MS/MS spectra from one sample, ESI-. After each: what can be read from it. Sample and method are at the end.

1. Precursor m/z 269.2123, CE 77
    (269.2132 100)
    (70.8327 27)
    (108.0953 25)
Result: Best ion formula, uncertain: C16H29O3-. This scan alone may not settle the call. It comes off at 507 s.

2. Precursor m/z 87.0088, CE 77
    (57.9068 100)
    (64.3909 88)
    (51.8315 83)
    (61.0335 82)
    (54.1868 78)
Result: The ion is C3H3O3-. This scan alone may not settle the call. Much of the strong signal is not assigned to this ion. It comes off at 503 s.

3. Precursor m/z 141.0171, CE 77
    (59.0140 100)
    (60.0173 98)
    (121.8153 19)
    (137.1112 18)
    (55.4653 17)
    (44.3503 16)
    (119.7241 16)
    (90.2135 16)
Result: Best ion formula, uncertain: C4H6NaO4-. This ion alone may not settle the call. Much of the strong signal is not assigned to this ion. It comes off at 505 s.

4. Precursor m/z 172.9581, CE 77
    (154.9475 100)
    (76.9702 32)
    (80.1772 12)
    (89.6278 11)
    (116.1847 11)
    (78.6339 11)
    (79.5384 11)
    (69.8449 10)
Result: Reads as inorganic or metal-containing ion. This scan alone may not settle the call. Estimated probability 0.78. It comes off at 502 s.

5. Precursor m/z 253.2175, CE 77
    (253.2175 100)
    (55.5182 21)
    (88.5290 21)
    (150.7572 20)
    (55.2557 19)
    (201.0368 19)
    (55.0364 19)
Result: Best ion formula, uncertain: C16H29O2-. This scan alone may not settle the call. Much of the strong signal is not assigned to this ion. It comes off at 503 s.

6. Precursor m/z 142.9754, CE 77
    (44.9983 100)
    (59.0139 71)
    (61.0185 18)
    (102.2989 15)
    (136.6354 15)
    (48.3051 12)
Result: Likely salt cluster ion: C3H4O4K-. Estimated probability 0.97. It comes off at 505 s.

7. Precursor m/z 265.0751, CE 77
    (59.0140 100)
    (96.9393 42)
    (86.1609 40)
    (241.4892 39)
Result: Best ion formula, uncertain: C10H17O6S-. This scan alone may not settle the call. Much of the strong signal is not assigned to this ion. It comes off at 504 s.

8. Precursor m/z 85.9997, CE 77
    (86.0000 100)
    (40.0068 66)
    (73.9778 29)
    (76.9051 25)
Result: Best ion formula, uncertain: CN3O2-. It comes off at 503 s.

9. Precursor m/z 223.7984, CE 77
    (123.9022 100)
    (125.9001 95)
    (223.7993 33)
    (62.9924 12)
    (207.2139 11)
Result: Reads as inorganic or metal-containing ion. This scan alone may not settle the call. Estimated probability 0.78. It comes off at 503 s.

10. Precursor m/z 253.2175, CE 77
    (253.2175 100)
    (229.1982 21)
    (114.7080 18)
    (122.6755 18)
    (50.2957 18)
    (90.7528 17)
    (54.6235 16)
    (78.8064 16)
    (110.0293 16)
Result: The ion is C16H29O2-. This scan alone may not settle the call. Much of the strong signal is not assigned to this ion. It comes off at 507 s.

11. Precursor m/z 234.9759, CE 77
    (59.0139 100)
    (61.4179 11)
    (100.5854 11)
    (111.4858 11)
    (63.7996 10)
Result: Reads as inorganic or metal-containing ion. This scan alone may not settle the call. Estimated probability 0.78. It comes off at 505 s.

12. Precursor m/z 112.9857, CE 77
    (68.9958 100) "CF3- (CO2 lost)"
    (59.2551 6)
    (44.8973 6)
Result: Likely Trifluoroacetic acid, O=C(O)C(F)(F)F (C2HF3O2, [M-H]-). This scan alone may not settle the call. Estimated probability 0.76. It comes off at 503 s.
Ranked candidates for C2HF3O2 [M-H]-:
  Trifluoroacetic acid, O=C(O)C(F)(F)F (76%)
  none of these (24%)

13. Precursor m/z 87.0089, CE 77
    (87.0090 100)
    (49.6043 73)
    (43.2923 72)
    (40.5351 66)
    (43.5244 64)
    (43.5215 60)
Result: Best ion formula, uncertain: C3H3O3-. This scan alone may not settle the call. Much of the strong signal is not assigned to this ion. It comes off at 507 s.

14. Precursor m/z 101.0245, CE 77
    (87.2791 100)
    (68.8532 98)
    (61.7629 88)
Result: The ion is C4H5O3-. This scan alone may not settle the call. Much of the strong signal is not assigned to this ion. It comes off at 503 s.

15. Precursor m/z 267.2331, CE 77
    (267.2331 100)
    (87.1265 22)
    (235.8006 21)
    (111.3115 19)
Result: Best ion formula, uncertain: C17H31O2-. This scan alone may not settle the call. It comes off at 503 s.

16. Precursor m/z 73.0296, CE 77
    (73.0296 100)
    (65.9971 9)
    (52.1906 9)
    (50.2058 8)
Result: The ion is C3H5O2-. This scan alone may not settle the call. It comes off at 504 s.

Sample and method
Organism: Escherichia coli
Acquired on: Thermo Orbitrap Exploris 240
Time: 2 h
Strain: clinical isolate
Treatment: untreated growth control
Material: bacterial cell pellet
Run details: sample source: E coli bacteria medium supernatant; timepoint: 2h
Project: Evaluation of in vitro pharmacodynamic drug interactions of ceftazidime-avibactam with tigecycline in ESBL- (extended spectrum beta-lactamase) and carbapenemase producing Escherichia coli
